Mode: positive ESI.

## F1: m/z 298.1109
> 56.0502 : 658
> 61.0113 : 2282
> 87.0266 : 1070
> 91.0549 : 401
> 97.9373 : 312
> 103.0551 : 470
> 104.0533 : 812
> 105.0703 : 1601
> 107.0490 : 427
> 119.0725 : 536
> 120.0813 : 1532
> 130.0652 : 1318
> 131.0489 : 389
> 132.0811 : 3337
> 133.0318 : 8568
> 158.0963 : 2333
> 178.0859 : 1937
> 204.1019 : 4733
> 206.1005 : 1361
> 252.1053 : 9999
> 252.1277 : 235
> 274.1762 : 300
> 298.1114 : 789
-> [M+H]+ of C14H19NO4S, probably CSCCC(NC(Cc1ccccc1)C(=O)O)C(=O)O. Likely class: Carboxylic acids and derivatives. Estimated probability 0.88. Observed at 3.1 min.
Ranked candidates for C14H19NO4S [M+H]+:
CSCCC(NC(Cc1ccccc1)C(=O)O)C(=O)O: 0.88
none of these: 0.12
Peaks:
298.1114 precursor
252.1053 C13H18NO2S+ loss of CH2O2
206.1005 C12H16NS+ loss of C2H4O4
204.1019 C12H14NO2+ loss of C2H6O2S
178.0859 C10H12NO2+
158.0963 C11H12N+
133.0318 C5H9O2S+
132.0811 C9H10N+
130.0652 C9H8N+
120.0813 C8H10N+ phenylalanine immonium
107.0490 C7H7O+
105.0703 C8H9+
104.0533 C4H10NS+
103.0551 C8H7+
91.0549 C7H7+ benzyl/tropylium
87.0266 C4H7S+
61.0113 C2H5S+
56.0502 C3H6N+

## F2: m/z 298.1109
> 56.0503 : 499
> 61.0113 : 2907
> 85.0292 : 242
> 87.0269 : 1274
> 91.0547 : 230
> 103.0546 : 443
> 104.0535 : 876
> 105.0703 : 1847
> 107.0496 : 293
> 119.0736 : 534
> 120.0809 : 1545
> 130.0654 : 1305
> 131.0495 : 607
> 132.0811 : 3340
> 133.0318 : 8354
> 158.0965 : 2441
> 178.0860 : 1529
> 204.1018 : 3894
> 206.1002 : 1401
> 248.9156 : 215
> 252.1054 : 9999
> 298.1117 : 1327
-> [M+H]+ of C14H19NO4S, probably CSCCC(NC(Cc1ccccc1)C(=O)O)C(=O)O. Likely class: Carboxylic acids and derivatives. Estimated probability 0.88. Observed at 2.8 min.
Ranked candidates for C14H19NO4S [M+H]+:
CSCCC(NC(Cc1ccccc1)C(=O)O)C(=O)O: 0.88
none of these: 0.12
Peaks:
298.1117 precursor
252.1054 C13H18NO2S+ loss of CH2O2
206.1002 C12H16NS+ loss of C2H4O4
204.1018 C12H14NO2+ loss of C2H6O2S
178.0860 C10H12NO2+
158.0965 C11H12N+
133.0318 C5H9O2S+
132.0811 C9H10N+
131.0495 C9H7O+
130.0654 C9H8N+
120.0809 C8H10N+ phenylalanine immonium
105.0703 C8H9+
104.0535 C4H10NS+
103.0546 C8H7+
87.0269 C4H7S+
61.0113 C2H5S+
56.0503 C3H6N+

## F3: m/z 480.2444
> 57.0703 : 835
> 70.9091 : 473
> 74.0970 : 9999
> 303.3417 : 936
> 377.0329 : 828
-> Low-mass fragments fit 74.0970 C4H12N+, 57.0703 C4H9+. Ranked ion formulas (unconfirmed): C21H38NO11+ (61% of fragment height). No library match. Observed at 2.8 min.

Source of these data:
Source given for the study: environmental samples
MS platform: Q Exactive HF
Preparation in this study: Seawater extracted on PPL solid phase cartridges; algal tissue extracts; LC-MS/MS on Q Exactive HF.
Run details: material: algal tissue extract; setting: kelp forest site 1
Data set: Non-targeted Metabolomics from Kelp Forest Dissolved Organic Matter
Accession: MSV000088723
